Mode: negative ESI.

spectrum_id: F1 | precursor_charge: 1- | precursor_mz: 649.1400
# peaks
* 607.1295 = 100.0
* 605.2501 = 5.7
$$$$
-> Best ion formula, uncertain: C29H29O17-. Retention time: 46.9 min. Collision energy 35.
Peaks: 607.1295 = C27H27O16- (C2H2O lost)

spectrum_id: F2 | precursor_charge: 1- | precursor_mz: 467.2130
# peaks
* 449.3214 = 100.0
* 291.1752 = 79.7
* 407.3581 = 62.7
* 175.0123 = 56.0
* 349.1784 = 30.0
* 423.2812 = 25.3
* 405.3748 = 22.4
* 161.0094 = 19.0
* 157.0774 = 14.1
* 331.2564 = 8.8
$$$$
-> The ion is C20H35O12-. This scan alone may not settle the call. Some main peaks are unassigned, so the spectrum may be mixed. Retention time: 47.6 min. Collision energy 35.

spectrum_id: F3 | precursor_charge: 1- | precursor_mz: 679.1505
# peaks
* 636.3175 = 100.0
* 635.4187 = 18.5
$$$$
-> The ion is C30H31O18-. This scan alone may not settle the call. Some main peaks are unassigned, so the spectrum may be mixed. Retention time: 49.0 min. Collision energy 35.

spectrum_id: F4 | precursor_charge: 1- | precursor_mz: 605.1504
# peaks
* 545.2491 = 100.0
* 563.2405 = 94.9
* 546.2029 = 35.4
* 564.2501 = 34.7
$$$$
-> The ion is C28H29O15-. This scan alone may not settle the call. Some main peaks are unassigned, so the spectrum may be mixed. Retention time: 47.6 min. Collision energy 35.

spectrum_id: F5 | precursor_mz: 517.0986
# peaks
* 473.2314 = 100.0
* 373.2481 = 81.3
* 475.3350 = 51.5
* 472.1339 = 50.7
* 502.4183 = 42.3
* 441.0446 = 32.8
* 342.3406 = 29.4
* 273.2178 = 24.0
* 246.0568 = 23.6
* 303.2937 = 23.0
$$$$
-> Best ion formula, uncertain: C24H21O13-. Some main peaks are unassigned, so the spectrum may be mixed. Retention time: 50.6 min. Collision energy 35.

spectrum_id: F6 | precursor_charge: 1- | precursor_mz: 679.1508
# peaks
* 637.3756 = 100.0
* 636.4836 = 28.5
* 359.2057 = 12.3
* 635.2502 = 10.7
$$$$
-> The ion is C30H31O18-. This scan alone may not settle the call. Some main peaks are unassigned, so the spectrum may be mixed. Retention time: 48.4 min. Collision energy 35.

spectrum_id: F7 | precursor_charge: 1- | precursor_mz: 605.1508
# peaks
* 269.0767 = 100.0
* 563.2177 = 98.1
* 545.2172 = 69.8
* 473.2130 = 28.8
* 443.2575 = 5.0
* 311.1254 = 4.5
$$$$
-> The ion is C28H29O15-. This scan alone may not settle the call. Some main peaks are unassigned, so the spectrum may be mixed. Retention time: 48.6 min. Collision energy 35.

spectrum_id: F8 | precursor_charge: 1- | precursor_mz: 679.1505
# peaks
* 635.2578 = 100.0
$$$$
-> The ion is C30H31O18-. This scan alone may not settle the call. Some main peaks are unassigned, so the spectrum may be mixed. Retention time: 48.9 min. Collision energy 35.

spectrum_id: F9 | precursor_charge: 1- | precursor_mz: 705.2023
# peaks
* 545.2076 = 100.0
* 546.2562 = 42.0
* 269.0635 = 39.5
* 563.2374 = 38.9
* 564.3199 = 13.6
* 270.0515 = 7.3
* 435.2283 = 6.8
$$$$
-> The ion is C33H37O17-. This scan alone may not settle the call. Some main peaks are unassigned, so the spectrum may be mixed. Retention time: 50.4 min. Collision energy 35.

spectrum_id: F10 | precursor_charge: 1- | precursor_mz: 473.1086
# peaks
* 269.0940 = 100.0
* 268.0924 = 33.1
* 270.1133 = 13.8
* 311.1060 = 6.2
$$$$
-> The ion is C23H21O11-. This scan alone may not settle the call. Some main peaks are unassigned, so the spectrum may be mixed. Retention time: 50.2 min. Collision energy 35.

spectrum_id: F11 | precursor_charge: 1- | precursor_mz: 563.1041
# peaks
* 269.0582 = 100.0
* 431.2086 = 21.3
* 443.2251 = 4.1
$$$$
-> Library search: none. Ranked ion formulas (unconfirmed): C18H28O18P- 0.10. Retention time: 50.0 min. Collision energy 35.

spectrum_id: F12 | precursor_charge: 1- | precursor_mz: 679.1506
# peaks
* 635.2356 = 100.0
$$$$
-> The ion is C30H31O18-. This scan alone may not settle the call. Some main peaks are unassigned, so the spectrum may be mixed. Retention time: 48.9 min. Collision energy 35.

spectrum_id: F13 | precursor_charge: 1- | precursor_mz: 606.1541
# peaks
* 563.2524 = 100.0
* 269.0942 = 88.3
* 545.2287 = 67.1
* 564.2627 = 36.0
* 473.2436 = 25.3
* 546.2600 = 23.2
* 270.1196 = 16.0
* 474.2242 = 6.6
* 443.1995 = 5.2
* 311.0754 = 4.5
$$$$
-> Best ion formula, uncertain: C28H29O15-. The selected precursor is its M+1 isotope peak. Retention time: 48.2 min. Collision energy 35.

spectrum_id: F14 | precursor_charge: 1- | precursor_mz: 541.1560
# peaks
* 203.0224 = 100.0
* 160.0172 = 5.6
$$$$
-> Best ion formula, uncertain: C24H29O14-. This scan alone may not settle the call. Some main peaks are unassigned, so the spectrum may be mixed. Retention time: 46.9 min. Collision energy 35.

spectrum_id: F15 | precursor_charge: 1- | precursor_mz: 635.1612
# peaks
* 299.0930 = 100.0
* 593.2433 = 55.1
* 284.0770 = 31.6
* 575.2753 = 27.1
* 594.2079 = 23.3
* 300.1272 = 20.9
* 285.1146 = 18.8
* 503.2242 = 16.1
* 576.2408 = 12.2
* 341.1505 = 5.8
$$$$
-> Best ion formula, uncertain: C29H31O16-. Some main peaks are unassigned, so the spectrum may be mixed. Retention time: 48.5 min. Collision energy 35.

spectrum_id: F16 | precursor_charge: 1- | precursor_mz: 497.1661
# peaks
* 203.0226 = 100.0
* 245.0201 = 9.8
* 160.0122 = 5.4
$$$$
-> The ion is C23H29O12-. This scan alone may not settle the call. Some main peaks are unassigned, so the spectrum may be mixed. Retention time: 50.7 min. Collision energy 35.

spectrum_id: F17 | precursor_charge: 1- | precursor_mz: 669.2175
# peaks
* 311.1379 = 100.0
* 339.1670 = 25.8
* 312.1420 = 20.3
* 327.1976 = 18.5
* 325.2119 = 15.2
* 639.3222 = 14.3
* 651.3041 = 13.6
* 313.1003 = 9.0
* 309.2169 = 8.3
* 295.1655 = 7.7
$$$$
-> The ion is C34H37O14-. This scan alone may not settle the call. Some main peaks are unassigned, so the spectrum may be mixed. Retention time: 50.8 min. Collision energy 35.

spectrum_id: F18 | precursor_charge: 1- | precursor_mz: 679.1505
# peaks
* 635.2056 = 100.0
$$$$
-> The ion is C30H31O18-. This scan alone may not settle the call. Some main peaks are unassigned, so the spectrum may be mixed. Retention time: 49.0 min. Collision energy 35.

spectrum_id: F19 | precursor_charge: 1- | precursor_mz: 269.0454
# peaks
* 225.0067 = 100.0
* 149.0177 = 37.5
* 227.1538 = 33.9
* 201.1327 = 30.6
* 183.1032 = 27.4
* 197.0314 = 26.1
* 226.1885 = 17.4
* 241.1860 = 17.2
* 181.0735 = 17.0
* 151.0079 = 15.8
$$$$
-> Best ion formula, uncertain: C15H9O5-. This scan alone may not settle the call. Some main peaks are unassigned, so the spectrum may be mixed. Retention time: 50.1 min. Collision energy 35.

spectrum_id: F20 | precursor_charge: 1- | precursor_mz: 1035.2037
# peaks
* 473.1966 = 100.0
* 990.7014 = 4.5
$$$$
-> Best ion formula, uncertain: C48H43O26-. This scan alone may not settle the call. Retention time: 50.1 min. Collision energy 35.
Peaks: 473.1966 = C29H29O6-

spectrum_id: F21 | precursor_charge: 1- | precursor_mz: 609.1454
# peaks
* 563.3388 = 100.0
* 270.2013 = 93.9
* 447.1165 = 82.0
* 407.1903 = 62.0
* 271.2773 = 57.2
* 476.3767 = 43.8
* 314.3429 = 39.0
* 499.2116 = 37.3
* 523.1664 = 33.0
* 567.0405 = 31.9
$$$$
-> Best ion formula, uncertain: C27H29O16-. Some main peaks are unassigned, so the spectrum may be mixed. Retention time: 50.4 min. Collision energy 35.

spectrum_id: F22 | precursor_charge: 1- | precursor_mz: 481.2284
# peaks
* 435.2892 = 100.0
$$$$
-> Best ion formula, uncertain: C21H37O12-. This scan alone may not settle the call. Some main peaks are unassigned, so the spectrum may be mixed. Retention time: 50.6 min. Collision energy 35.

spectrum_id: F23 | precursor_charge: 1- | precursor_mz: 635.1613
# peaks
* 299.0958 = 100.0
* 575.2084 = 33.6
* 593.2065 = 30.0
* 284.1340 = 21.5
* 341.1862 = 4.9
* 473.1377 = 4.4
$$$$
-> Best ion formula, uncertain: C29H31O16-. This scan alone may not settle the call. Retention time: 49.0 min. Collision energy 35.

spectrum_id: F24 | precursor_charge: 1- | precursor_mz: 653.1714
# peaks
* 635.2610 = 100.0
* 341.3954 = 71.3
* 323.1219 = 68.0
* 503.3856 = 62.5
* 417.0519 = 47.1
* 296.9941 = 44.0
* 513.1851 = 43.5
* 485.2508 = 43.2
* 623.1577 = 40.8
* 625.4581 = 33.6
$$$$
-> Best ion formula, uncertain: C29H33O17-. Some main peaks are unassigned, so the spectrum may be mixed. Retention time: 49.8 min. Collision energy 35.

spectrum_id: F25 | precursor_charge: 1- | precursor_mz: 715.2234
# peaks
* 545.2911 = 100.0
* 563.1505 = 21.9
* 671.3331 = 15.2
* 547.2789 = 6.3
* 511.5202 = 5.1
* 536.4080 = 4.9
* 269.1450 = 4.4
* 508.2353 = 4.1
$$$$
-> Best ion formula, uncertain: C35H39O16-. Another ion of the same compound would help confirm this. Some main peaks are unassigned, so the spectrum may be mixed. Retention time: 50.8 min. Collision energy 35.

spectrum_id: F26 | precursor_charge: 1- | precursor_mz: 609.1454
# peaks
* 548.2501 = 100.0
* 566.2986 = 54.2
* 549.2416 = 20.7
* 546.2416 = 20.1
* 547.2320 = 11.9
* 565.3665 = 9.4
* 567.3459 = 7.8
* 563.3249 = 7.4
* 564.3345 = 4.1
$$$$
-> Best ion formula, uncertain: C27H29O16-. Some main peaks are unassigned, so the spectrum may be mixed. Retention time: 46.9 min. Collision energy 35.

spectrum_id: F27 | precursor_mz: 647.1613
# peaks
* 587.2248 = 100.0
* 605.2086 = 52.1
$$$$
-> The ion is C30H31O16-. This scan alone may not settle the call. Some main peaks are unassigned, so the spectrum may be mixed. Retention time: 49.3 min. Collision energy 35.

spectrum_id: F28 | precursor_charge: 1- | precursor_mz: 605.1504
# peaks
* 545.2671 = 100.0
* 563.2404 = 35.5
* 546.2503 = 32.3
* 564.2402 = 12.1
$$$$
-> The ion is C28H29O15-. This scan alone may not settle the call. Some main peaks are unassigned, so the spectrum may be mixed. Retention time: 46.9 min. Collision energy 35.

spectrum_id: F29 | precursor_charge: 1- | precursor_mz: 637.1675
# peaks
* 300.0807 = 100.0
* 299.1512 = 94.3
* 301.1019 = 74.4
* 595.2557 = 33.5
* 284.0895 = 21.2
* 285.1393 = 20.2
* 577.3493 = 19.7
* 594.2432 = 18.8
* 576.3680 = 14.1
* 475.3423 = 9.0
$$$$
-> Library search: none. Ranked ion formulas (unconfirmed): C31H29N2O13- 0.32. Retention time: 48.9 min. Collision energy 35.

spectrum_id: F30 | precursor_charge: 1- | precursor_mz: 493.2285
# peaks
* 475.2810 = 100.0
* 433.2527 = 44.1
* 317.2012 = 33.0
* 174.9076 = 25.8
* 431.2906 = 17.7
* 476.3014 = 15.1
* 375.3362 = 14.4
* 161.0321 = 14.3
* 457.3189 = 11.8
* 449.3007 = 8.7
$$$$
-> The ion is C22H37O12-. This scan alone may not settle the call. Some main peaks are unassigned, so the spectrum may be mixed. Retention time: 50.5 min. Collision energy 35.

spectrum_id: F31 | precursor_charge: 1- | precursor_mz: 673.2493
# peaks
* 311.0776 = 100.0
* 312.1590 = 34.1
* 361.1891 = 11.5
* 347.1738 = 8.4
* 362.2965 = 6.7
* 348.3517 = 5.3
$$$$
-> C34H41O14-; most likely C34H42O14 as [M-H]-. No structure assigned. This scan alone may not settle the call. Retention time: 49.8 min. Collision energy 35.
Structure candidates for C34H42O14 [M-H]-, most likely first: COc1cc(CC(CO)C(CO)Cc2ccc(OC3OC(COC(=O)c4ccc(O)c(OC)c4)C(O)C(O)C3O)c(OC)c2)ccc1O (21%); something else (79%)
Peaks: 312.1590 = C16H24O6-•; 311.0776 = C14H15O8-

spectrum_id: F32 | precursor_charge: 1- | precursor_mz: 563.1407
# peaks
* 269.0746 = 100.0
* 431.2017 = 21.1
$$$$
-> The ion is C26H27O14-. This scan alone may not settle the call. Some main peaks are unassigned, so the spectrum may be mixed. Retention time: 47.1 min. Collision energy 35.

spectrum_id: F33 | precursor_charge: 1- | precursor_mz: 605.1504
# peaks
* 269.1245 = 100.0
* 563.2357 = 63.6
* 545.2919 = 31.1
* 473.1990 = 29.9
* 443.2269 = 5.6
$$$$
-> Best ion formula, uncertain: C28H29O15-. Some main peaks are unassigned, so the spectrum may be mixed. Retention time: 48.0 min. Collision energy 35.

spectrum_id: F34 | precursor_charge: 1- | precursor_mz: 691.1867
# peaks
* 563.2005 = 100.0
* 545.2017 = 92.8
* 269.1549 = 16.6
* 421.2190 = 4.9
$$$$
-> Best ion formula, uncertain: C32H35O17-. This scan alone may not settle the call. Retention time: 48.9 min. Collision energy 35.
Peaks: 545.2017 = C28H33O11- (C4H2O6 lost); 269.1549 = C18H21O2-

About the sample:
Listed for the study as a whole: Petroselinum crispum, blank sample
Acquired on: LTQ-FT (Thermo Fisher Scientific)
Sample metadata: organism: Petroselinum crispum; tissue: root; cultivar: Paramount; treatment: cultivation shelf grown, 34S labeled
Project: LC-MS analysis of parsley
